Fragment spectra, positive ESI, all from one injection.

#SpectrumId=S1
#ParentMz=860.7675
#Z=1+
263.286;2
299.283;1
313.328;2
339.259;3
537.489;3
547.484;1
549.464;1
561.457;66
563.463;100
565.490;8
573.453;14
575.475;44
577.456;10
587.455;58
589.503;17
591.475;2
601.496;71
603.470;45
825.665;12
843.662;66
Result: Composition C54H102NO6+; not identified further. This scan alone may not settle the call. Some main peaks are unassigned, so the spectrum may be mixed. tR 1641 s.

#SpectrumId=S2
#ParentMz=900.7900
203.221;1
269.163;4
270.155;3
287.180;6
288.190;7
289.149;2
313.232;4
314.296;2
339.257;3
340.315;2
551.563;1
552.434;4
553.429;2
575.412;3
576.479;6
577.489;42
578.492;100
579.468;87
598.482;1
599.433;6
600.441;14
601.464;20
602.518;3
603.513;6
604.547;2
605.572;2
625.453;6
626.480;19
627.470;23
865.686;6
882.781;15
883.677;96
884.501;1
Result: Tentative composition C57H104NO6+. What was isolated is the M+2 isotope of that ion. tR 1642 s.

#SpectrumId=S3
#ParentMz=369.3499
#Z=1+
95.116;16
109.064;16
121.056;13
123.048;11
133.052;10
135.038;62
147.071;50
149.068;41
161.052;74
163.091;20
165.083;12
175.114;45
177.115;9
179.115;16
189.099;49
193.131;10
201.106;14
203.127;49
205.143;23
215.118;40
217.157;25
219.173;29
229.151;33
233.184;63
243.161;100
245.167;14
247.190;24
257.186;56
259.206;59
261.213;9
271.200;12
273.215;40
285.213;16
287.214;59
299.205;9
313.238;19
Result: Composition C27H45+; not identified further. This scan alone may not settle the call. Some main peaks are unassigned, so the spectrum may be mixed. tR 1642 s.

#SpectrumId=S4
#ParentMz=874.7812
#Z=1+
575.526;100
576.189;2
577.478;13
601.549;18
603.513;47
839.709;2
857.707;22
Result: Tentative composition C55H104NO6+. tR 1644 s.

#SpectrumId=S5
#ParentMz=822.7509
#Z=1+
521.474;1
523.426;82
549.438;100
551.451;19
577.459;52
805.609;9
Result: Tentative composition C51H100NO6+. This scan alone may not settle the call. Some main peaks are unassigned, so the spectrum may be mixed. tR 1645 s.

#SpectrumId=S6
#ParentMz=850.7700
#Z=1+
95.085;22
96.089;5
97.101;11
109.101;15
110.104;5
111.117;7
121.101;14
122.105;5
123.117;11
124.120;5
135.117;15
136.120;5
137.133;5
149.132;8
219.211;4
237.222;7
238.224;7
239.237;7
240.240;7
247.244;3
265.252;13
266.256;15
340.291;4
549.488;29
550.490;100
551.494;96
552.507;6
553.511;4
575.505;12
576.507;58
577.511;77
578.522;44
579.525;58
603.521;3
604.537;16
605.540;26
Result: Tentative composition C53H102NO6+. What was isolated is the M+2 isotope of that ion. tR 1645 s.

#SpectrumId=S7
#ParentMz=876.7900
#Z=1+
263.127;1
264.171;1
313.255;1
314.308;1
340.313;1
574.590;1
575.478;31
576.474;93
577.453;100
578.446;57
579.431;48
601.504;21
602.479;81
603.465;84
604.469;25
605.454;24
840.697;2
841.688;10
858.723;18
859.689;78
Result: Tentative composition C55H104NO6+. What was isolated is the M+2 isotope of that ion. tR 1646 s.

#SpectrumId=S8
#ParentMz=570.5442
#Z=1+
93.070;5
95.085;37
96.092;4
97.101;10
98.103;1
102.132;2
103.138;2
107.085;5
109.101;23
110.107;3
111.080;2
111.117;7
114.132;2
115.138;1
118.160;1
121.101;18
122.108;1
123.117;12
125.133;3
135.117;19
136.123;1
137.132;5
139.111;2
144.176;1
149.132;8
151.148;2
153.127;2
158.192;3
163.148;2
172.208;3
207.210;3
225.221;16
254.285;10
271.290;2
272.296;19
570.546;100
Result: Tentative composition C35H72NO4+. This scan alone may not settle the call. Estimated probability 0.66. tR 1646 s.
Annotated peaks: 93.070 C7H9+ | 95.085 C7H11+ | 97.101 C7H13+ | 107.085 C8H11+ | 109.101 C8H13+ | 111.080 C7H11O+ | 111.117 C8H15+ | 121.101 C9H13+ | 123.117 C9H15+ | 125.133 C9H17+ | 135.117 C10H15+ | 137.132 C10H17+ | 139.111 C9H15O+ | 149.132 C11H17+ | 151.148 C11H19+ | 153.127 C10H17O+ | 163.148 C12H19+ | 207.210 C15H27+ | 225.221 C15H29O+ | 570.546 C35H72NO4+ (precursor)

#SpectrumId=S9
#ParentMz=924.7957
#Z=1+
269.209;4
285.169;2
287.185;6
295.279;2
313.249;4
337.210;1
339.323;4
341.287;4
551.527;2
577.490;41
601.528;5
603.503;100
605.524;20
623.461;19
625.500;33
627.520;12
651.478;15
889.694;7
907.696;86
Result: Tentative composition C59H106NO6+. tR 1647 s.

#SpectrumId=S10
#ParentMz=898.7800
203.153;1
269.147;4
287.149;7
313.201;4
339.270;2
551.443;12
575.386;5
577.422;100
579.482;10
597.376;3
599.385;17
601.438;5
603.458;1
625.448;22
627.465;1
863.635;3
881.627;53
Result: Tentative composition C57H104NO6+. Some main peaks are unassigned, so the spectrum may be mixed. tR 1648 s.

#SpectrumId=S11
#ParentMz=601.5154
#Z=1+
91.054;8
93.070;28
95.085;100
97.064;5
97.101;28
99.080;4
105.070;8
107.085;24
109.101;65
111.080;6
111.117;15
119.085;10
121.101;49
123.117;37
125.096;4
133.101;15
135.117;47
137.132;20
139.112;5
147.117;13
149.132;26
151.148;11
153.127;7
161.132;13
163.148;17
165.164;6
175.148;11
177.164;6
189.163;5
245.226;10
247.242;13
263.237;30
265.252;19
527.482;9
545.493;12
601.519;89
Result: Likely formula C39H70O5 ([M+H-H2O]+, ion C39H69O4+). Estimated probability 0.85. tR 1649 s.
Annotated peaks: 91.054 C7H7+ | 93.070 C7H9+ | 95.085 C7H11+ | 97.064 C6H9O+ | 97.101 C7H13+ | 105.070 C8H9+ | 107.085 C8H11+ | 109.101 C8H13+ | 111.080 C7H11O+ | 111.117 C8H15+ | 119.085 C9H11+ | 121.101 C9H13+ | 123.117 C9H15+ | 133.101 C10H13+ | 135.117 C10H15+ | 137.132 C10H17+ | 139.112 C9H15O+ | 147.117 C11H15+ | 149.132 C11H17+ | 151.148 C11H19+ | 153.127 C10H17O+ | 161.132 C12H17+ | 163.148 C12H19+ | 165.164 C12H21+ | 175.148 C13H19+ | 177.164 C13H21+ | 189.163 C14H21+ | 245.226 C18H29+ | 247.242 C18H31+ | 263.237 C18H31O+ | 265.252 C18H33O+ | 527.482 C36H63O2+ | 545.493 C36H65O3+ | 601.519 C39H69O4+ (precursor)

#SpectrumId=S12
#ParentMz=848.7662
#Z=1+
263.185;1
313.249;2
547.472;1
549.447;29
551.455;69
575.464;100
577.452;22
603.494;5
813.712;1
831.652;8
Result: Tentative composition C53H102NO6+. Some main peaks are unassigned, so the spectrum may be mixed. tR 1653 s.

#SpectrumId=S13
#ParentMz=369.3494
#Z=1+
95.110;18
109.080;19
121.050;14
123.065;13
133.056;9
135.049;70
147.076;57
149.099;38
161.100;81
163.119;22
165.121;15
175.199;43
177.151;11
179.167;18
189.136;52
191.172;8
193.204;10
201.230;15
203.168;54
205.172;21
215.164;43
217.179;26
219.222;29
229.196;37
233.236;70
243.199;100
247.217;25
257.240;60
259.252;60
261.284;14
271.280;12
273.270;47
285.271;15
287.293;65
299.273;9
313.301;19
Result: Tentative composition C27H45+. This scan alone may not settle the call. Some main peaks are unassigned, so the spectrum may be mixed. tR 1654 s.

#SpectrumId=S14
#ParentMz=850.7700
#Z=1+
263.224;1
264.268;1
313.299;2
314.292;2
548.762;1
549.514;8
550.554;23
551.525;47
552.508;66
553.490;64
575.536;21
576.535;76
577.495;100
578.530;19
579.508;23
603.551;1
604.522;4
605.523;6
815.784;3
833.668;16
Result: Tentative composition C53H102NO6+. What was isolated is the M+2 isotope of that ion. tR 1656 s.

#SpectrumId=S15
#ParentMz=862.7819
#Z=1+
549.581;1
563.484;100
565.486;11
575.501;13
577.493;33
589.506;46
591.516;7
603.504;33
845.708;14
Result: Tentative composition C54H104NO6+. Some main peaks are unassigned, so the spectrum may be mixed. tR 1657 s.

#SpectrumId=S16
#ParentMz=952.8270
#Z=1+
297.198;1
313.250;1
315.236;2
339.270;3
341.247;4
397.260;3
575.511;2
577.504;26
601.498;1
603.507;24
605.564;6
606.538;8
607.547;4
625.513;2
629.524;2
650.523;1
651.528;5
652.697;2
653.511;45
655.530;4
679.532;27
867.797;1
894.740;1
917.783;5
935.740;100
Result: Tentative composition C61H110NO6+. This scan alone may not settle the call. Some main peaks are unassigned, so the spectrum may be mixed. tR 1662 s.

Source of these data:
Organism: Homo sapiens
Acquired on: LTQ Velos ETD
Study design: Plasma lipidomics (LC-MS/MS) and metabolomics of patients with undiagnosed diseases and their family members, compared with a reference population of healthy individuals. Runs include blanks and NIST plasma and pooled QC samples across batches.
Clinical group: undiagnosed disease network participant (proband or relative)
Method: LC-MS/MS lipidomics, positive mode
Material: blood plasma
Study: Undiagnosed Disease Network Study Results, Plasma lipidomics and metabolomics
